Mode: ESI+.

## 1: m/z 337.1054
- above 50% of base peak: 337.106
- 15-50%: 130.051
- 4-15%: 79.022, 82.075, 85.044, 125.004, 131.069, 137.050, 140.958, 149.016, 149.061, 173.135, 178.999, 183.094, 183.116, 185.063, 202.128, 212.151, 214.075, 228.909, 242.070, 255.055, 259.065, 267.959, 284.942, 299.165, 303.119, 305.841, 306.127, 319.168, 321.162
Precursor loses H2S to 303.119. By mass alone: 130.051 C5H8NO3+. Retention 114 s.

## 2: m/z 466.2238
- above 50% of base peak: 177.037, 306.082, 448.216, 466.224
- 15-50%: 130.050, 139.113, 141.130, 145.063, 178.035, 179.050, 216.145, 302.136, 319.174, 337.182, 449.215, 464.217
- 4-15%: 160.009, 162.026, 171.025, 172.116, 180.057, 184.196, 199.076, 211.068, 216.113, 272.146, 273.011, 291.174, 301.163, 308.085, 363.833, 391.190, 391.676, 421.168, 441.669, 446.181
[M+H]+ of C19H35N3O8S; a weak lead is CCCCCC(O)C(CCO)SCC(NC(=O)CCC(N)C(=O)O)C(=O)NCC(=O)O or something close to it. Likely class: Carboxylic acids and derivatives. This scan alone may not settle the call. Estimated probability 0.51. Retention 115 s.
Chance of each structure for C19H35N3O8S [M+H]+: CCCCCC(O)C(CCO)SCC(NC(=O)CCC(N)C(=O)O)C(=O)NCC(=O)O 0.28; not listed 0.72
Assigned peaks: 130.050 C5H8NO3+; 139.113 C9H15O+; 145.063 C5H9N2O3+; 160.009 CH6NO8+; 172.116 C9H18NS+; 177.037 C10H9OS+; 180.057 C11H6N3+; 216.113 C12H14N3O+; 216.145 C11H22NOS+; 301.163 C10H25N2O8+; 337.182 C14H29N2O5S+; 391.190 C17H31N2O6S+; 421.168 C17H29N2O8S+; 448.216 C19H34N3O7S+

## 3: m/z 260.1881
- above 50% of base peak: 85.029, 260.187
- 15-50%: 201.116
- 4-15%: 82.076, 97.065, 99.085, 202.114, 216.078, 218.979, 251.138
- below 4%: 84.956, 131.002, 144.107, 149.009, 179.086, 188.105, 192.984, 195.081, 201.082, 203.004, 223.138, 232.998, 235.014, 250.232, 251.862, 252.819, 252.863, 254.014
Best ion formula, uncertain: C13H26NO4+. Likely class: Fatty Acyls. Estimated probability 0.57. Retention 116 s.
Assigned peaks: 85.029 C4H5O2+; 97.065 C6H9O+; 260.187 C13H26NO4+ (precursor)

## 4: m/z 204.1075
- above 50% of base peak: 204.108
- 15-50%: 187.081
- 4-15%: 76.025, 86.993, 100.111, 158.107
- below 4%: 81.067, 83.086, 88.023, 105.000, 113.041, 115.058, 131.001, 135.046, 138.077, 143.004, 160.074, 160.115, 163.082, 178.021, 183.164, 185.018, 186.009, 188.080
The ion is C9H18NO2S+. This scan alone may not settle the call. Retention 119 s.

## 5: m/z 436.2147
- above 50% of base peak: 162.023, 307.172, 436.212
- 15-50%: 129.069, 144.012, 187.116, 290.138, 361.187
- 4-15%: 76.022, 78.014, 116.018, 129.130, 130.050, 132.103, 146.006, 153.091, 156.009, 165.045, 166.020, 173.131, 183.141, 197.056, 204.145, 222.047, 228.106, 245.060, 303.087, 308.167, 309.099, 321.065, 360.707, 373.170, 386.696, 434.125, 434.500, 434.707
Likely formula C18H33N3O7S ([M+H]+, ion C18H34N3O7S+). Likely class: Carboxylic acids and derivatives. This scan alone may not settle the call. Estimated probability 0.85. Retention 123 s.
Chance of each structure for C18H33N3O7S [M+H]+: NC(CCC(=O)NC(CSCCCCCCCCO)C(=O)NCC(=O)O)C(=O)O (in silico) 0.16; not listed 0.84
Assigned peaks: 76.022 C2H6NS+; 116.018 C4H6NOS+; 130.050 C5H8NO3+; 132.103 C6H14NO2+; 144.012 C5H6NO2S+; 153.091 C9H13O2+; 162.023 C5H8NO3S+; 173.131 C8H17N2O2+; 187.116 C10H19OS+; 197.056 C8H9N2O4+; 204.145 C10H22NOS+; 228.106 C11H18NO2S+; 245.060 C9H13N2O4S+; 307.172 C13H27N2O4S+; 436.212 C18H34N3O7S+ (precursor)

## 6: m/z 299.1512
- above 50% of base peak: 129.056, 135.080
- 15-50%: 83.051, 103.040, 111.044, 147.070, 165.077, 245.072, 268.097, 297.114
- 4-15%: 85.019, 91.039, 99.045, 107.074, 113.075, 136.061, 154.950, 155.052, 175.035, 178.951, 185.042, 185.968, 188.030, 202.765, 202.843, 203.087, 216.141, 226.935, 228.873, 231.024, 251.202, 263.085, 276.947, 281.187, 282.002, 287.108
Likely formula C15H22O6 ([M+H]+, ion C15H23O6+). This scan alone may not settle the call. Estimated probability 0.91. Retention 123 s.
Chance of each structure for C15H22O6 [M+H]+: Cc1ccc(C2OCC(O)C(C(O)C(O)CO)O2)cc1C 0.16; Cc1ccc(C2OC(CO)C(O)C(C(O)CO)O2)cc1C 0.08; Cc1ccc(C2OCC(O)C(C(O)C(O)CO)O2)c(C)c1 0.05; not listed 0.71
Assigned peaks: 83.051 C5H7O+; 91.039 C3H7O3+; 99.045 C5H7O2+; 103.040 C4H7O3+; 111.044 C6H7O2+; 129.056 C6H9O3+; 135.080 C9H11O+; 165.077 C6H13O5+

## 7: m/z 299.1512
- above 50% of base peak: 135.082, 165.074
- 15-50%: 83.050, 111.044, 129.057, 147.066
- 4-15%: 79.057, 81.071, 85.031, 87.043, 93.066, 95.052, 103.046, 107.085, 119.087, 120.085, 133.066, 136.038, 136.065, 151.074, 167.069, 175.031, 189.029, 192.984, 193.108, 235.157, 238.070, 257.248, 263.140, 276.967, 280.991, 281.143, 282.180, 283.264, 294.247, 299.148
Precursor loses C6H12O6 to 119.087. By mass alone: 119.087 C9H11+, 81.071 C6H9+. Retention 126 s.

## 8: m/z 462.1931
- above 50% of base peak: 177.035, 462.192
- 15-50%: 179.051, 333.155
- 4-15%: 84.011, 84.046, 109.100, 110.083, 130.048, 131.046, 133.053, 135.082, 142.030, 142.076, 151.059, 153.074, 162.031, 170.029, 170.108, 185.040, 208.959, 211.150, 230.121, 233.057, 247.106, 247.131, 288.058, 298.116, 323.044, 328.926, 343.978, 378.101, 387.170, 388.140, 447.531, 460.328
Best ion formula, uncertain: C19H32N3O8S+. This scan alone may not settle the call. Estimated probability 0.73. Retention 126 s.
Assigned peaks: 84.046 C4H6NO+; 131.046 C4H7N2O3+; 135.082 C9H11O+; 151.059 C9H11S+; 153.074 C9H13S+; 162.031 C7H4N3O2+; 170.029 C7H8NO2S+; 211.150 C16H19+; 233.057 C11H9N2O4+; 247.131 C10H19N2O5+; 333.155 C15H25O8+; 378.101 C13H20N3O8S+; 462.192 C19H32N3O8S+ (precursor)

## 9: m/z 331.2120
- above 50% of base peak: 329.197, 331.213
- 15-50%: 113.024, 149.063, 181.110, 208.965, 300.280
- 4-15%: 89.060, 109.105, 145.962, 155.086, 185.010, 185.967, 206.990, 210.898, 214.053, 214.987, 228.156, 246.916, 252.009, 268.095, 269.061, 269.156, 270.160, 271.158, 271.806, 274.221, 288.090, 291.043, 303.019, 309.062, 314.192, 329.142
By mass alone: 113.024 C5H5O3+, 89.060 C4H9O2+. Retention 135 s.

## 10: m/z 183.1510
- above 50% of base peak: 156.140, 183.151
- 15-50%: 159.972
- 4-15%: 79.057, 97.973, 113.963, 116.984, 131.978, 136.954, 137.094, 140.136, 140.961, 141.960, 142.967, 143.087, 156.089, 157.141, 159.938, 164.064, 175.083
The ion is C10H19N2O+. This scan alone may not settle the call. Retention 140 s.

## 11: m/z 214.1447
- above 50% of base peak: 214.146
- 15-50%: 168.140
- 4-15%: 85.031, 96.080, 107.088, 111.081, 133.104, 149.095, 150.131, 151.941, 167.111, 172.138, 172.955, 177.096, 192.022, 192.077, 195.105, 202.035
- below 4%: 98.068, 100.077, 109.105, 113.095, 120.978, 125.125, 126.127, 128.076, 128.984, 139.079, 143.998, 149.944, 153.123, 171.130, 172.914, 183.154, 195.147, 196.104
The ion is C11H20NO3+. Retention 146 s.

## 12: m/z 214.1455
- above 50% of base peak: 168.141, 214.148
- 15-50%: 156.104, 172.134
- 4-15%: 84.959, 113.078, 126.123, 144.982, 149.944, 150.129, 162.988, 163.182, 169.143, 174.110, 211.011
Precursor loses CH2O2 to 168.141, CH2O2 + H2O to 150.129. By mass alone: 156.104 C8H14NO2+, 150.129 C10H16N+. Retention 150 s.

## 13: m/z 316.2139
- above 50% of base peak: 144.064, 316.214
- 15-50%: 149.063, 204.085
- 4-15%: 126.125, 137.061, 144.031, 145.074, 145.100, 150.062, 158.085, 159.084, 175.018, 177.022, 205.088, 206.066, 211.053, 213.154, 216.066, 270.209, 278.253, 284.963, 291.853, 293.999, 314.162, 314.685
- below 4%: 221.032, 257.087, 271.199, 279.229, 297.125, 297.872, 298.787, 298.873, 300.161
Best ion formula, uncertain: C16H30NO5+. This scan alone may not settle the call. Retention 150 s.

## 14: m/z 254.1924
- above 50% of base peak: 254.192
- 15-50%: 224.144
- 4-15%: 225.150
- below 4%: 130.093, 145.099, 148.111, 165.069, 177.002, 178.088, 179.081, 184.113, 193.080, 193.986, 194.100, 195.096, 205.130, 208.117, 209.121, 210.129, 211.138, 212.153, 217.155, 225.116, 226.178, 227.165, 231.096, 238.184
Best ion formula, uncertain: C18H24N+. This scan alone may not settle the call. Estimated probability 0.71. Retention 151 s.
Assigned peaks: 210.129 C15H16N+; 224.144 C16H18N+; 254.192 C18H24N+ (precursor)

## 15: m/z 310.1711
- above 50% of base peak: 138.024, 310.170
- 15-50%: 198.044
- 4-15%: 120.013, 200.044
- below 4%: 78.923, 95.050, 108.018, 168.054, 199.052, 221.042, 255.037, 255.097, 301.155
Formula candidates: C13H28NO5S+ (score 0.12, explains 56%). Retention 151 s.

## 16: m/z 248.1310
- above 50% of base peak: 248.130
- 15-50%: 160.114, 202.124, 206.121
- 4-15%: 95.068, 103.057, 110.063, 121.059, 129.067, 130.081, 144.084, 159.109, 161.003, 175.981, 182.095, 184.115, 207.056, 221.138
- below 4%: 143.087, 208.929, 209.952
Best ion formula, uncertain: C14H18NO3+. This scan alone may not settle the call. Retention 151 s.

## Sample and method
Organism or sample type: Mus musculus
Instrument: Bruker impact HD (Q-TOF)
Preparation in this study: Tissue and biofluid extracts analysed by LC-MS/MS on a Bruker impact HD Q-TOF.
Treatment: saline (vehicle control)
Material: fetal brain
Time: embryonic day 17.5
Study: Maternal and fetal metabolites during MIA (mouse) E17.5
Tags: Microbiome, pregnancy, fetomaternal
Repository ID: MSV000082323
